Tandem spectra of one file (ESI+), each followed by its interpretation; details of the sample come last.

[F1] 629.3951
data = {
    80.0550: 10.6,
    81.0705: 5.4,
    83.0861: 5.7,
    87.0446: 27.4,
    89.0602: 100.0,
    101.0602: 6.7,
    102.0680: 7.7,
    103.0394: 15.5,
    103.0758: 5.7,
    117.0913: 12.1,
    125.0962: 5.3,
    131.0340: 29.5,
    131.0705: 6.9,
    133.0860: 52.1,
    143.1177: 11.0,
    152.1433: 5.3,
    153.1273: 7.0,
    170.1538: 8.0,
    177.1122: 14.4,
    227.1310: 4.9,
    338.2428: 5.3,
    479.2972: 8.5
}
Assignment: Small ions: 152.1433 C10H18N+, 131.0705 C6H11O3+, 125.0962 C8H13O+, 117.0913 C6H13O2+, 103.0758 C5H11O2+, 103.0394 C4H7O3+, 101.0602 C5H9O2+, 89.0602 C4H9O2+, 87.0446 C4H7O2+, 83.0861 C6H11+, 81.0705 C6H9+. Often a marker: 89.0602 (polyethylene glycol unit); isomers are possible. tR 3.8 min.

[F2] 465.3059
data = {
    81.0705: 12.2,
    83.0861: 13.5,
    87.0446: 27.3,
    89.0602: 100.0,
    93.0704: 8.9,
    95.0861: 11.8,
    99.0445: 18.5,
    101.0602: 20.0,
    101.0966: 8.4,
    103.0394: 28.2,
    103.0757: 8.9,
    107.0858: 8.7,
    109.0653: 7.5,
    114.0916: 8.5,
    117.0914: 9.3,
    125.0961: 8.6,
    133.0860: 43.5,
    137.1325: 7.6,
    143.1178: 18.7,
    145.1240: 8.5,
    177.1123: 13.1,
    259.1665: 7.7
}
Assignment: Small ions: 137.1325 C10H17+, 117.0914 C6H13O2+, 114.0916 C6H12NO+, 109.0653 C7H9O+, 107.0858 C8H11+, 103.0757 C5H11O2+, 103.0394 C4H7O3+, 101.0966 C6H13O+, 101.0602 C5H9O2+, 99.0445 C5H7O2+, 95.0861 C7H11+, 93.0704 C7H9+, 89.0602 C4H9O2+, 87.0446 C4H7O2+, 83.0861 C6H11+, 81.0705 C6H9+. Often a marker: 89.0602 (polyethylene glycol unit); isomers are possible. tR 3.9 min.

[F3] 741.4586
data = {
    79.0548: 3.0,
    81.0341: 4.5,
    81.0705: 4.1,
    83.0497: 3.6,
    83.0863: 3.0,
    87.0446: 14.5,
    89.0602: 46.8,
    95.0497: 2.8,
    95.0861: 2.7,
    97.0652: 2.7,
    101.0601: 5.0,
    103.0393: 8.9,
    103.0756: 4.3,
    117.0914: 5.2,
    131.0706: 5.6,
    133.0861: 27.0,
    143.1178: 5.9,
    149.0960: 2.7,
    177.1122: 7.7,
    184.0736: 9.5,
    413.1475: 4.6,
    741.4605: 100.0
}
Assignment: Small ions: 131.0706 C6H11O3+, 117.0914 C6H13O2+, 103.0756 C5H11O2+, 103.0393 C4H7O3+, 101.0601 C5H9O2+, 97.0652 C6H9O+, 95.0861 C7H11+, 95.0497 C6H7O+, 89.0602 C4H9O2+, 87.0446 C4H7O2+, 83.0863 C6H11+, 83.0497 C5H7O+, 81.0705 C6H9+, 81.0341 C5H5O+, 79.0548 C6H7+. Often a marker: 89.0602 (polyethylene glycol unit); isomers are possible. tR 4.0 min.

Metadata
Listed for the study as a whole: Homo sapiens, environmental samples
Mass spectrometer: Orbitrap (Q-Exactive)
Study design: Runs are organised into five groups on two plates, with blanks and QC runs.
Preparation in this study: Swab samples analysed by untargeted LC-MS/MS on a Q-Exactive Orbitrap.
Material: swab
